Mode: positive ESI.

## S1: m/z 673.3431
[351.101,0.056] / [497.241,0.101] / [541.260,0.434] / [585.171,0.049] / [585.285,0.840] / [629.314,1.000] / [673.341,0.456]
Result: Candidate ion formulas, none certain: C33H53O14+ (88% of fragment height). RT = 25 s

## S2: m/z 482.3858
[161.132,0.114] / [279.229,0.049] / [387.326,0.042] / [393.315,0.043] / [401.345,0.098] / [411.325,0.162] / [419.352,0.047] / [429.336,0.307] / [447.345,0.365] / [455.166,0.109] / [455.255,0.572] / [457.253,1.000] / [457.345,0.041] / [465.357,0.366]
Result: Precursor loses NH3 to 465.357, H2O + NH3 to 447.345. RT = 55 s

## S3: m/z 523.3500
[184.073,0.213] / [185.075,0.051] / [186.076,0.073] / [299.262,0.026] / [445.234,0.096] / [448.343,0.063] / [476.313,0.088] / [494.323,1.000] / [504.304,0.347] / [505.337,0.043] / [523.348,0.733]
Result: Tentatively the lipid LPC 17:2 (C25H48NO7P, [M+NH4]+). A better scan would help confirm this. RT = 75 s.
Peak formulas, by exact mass: m/z 184.073 C5H15NO4P+; m/z 186.076 C8H12NO4+; m/z 476.313 C24H47NO6P+ (CH5NO lost); m/z 494.323 C24H49NO7P+ (CH3N lost); m/z 505.337 C25H50N2O6P+ (H2O lost); m/z 523.348 C25H52N2O7P+ precursor

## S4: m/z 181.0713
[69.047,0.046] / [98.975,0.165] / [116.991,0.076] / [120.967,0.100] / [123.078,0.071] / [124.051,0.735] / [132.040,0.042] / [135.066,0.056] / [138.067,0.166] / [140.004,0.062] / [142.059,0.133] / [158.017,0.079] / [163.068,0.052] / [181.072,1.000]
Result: Candidate ion formulas, none certain: C7H9N4O2+ (28% of fragment height). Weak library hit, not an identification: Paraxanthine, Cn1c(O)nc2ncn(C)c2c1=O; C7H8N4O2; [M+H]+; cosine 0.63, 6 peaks. RT = 25 s

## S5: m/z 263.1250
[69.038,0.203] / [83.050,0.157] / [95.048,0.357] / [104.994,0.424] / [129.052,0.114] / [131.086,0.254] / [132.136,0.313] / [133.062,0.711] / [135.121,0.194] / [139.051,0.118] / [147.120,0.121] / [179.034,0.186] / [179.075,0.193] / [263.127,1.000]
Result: Fragments with one fitting formula: 83.050 C5H7O+. RT = 59 s

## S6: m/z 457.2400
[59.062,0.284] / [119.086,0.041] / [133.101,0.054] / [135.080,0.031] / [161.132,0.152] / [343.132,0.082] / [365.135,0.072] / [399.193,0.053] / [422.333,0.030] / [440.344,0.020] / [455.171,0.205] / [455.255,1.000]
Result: Fragments with one fitting formula: 161.132 C12H17+, 133.101 C10H13+. RT = 54 s

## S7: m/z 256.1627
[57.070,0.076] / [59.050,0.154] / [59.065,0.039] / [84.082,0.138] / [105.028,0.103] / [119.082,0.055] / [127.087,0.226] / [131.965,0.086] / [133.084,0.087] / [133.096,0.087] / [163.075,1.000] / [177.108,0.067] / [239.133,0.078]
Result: Fragments with one fitting formula: 133.096 C5H13N2O2+, 84.082 C5H10N+, 59.050 C3H7O+, 57.070 C4H9+. RT = 69 s

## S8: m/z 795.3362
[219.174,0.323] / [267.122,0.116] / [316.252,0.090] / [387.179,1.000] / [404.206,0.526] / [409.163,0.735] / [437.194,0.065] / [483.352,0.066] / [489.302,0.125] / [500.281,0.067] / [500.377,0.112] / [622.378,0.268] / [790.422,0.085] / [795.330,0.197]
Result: Ion formula probably C44H52NaO12+. Another ion of the same compound would help confirm this. RT = 32 s.
Peak formulas, by exact mass: m/z 219.174 C15H23O+; m/z 795.330 C44H52NaO12+ precursor

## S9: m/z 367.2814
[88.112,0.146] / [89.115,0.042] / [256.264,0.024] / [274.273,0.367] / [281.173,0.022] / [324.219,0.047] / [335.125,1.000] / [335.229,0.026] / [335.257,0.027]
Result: Ion formula probably C20H40NaO4+. Another ion of the same compound would help confirm this. Some main peaks are unassigned, so the spectrum may be mixed. RT = 62 s

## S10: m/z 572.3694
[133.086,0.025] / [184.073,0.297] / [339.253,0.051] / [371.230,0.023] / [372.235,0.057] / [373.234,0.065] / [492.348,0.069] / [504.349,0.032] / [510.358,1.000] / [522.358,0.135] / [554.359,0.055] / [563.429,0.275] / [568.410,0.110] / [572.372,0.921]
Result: Candidate ion formulas, none certain: C30H55NO7P+ (75% of fragment height). RT = 111 s

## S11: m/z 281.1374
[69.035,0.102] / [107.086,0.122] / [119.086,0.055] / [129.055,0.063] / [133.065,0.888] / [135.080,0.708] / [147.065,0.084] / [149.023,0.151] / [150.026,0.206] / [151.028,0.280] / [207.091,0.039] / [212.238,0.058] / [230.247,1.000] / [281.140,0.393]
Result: Ion formula probably C15H21O5+. A better scan would help confirm this. RT = 48 s.
Peak formulas, by exact mass: m/z 107.086 C8H11+; m/z 119.086 C9H11+; m/z 129.055 C6H9O3+; m/z 133.065 C9H9O+; m/z 135.080 C9H11O+; m/z 147.065 C6H11O4+; m/z 149.023 C8H5O3+; m/z 281.140 C15H21O5+ precursor

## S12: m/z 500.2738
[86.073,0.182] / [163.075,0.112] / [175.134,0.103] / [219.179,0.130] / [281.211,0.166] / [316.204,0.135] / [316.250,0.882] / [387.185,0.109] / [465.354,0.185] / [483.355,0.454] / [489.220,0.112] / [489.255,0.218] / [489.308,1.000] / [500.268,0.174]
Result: Unknown. RT = 32 s

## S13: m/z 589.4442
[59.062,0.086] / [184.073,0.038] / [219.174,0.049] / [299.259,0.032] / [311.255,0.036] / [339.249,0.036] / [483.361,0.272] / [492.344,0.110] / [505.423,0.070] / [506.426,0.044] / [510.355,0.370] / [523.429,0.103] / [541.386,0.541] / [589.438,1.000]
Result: Candidate ion formulas, none certain: C31H61N2O8+ (86% of fragment height). RT = 114 s

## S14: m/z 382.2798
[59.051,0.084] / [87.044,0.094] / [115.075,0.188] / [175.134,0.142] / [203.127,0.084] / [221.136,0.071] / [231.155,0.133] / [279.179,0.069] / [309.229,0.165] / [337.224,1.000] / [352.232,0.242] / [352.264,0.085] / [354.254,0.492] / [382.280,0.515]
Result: Ion formula probably C18H40NO7+. This spectrum alone may not be enough to confirm it. RT = 9 s.
Peak formulas, by exact mass: m/z 87.044 C4H7O2+; m/z 115.075 C6H11O2+; m/z 203.127 C10H19O4+; m/z 279.179 C13H27O6+; m/z 337.224 C16H33O7+ (C2H7N lost); m/z 352.232 C16H34NO7+ (C2H6 lost); m/z 382.280 C18H40NO7+ precursor

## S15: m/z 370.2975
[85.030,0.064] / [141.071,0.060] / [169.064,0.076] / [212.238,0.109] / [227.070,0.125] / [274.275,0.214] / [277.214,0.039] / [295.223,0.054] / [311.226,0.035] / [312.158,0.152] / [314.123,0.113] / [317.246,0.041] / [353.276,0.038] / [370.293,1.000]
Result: Ion formula probably C21H40NO4+. This spectrum alone may not be enough to confirm it. RT = 46 s

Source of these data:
Run type: pooled QC
Method: QTOF positive mode
Dataset: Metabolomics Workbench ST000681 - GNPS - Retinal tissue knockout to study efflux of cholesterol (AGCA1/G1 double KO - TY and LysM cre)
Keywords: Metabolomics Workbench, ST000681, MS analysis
